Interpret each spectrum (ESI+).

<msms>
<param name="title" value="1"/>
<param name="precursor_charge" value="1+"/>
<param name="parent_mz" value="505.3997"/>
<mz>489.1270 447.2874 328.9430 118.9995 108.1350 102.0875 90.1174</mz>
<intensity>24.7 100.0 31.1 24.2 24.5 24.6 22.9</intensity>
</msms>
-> Ion formula probably C30H53N2O4+. This scan alone may not settle the call. RT 20.8 min.

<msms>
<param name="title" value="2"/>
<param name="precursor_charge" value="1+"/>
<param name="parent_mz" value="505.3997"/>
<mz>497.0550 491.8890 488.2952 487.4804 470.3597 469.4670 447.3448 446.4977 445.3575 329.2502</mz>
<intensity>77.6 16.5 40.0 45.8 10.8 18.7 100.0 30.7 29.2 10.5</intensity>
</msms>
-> Ion formula probably C30H53N2O4+. This scan alone may not settle the call. RT 20.8 min.

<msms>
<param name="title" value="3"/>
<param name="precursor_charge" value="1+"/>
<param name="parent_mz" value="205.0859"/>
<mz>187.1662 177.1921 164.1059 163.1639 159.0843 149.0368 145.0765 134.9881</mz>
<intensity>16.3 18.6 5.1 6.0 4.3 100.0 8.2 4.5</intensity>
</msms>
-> Ion formula probably C12H13O3+. This scan alone may not settle the call. Much of the strong signal is not assigned to this ion. RT 20.8 min.

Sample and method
Source: Homo sapiens
Acquired on: LTQ Velos ETD
Study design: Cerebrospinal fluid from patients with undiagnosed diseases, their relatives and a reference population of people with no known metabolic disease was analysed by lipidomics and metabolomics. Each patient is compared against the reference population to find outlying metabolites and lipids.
Material: cerebrospinal fluid
Clinical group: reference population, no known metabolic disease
Method: LC-MS/MS lipidomics, positive mode
Data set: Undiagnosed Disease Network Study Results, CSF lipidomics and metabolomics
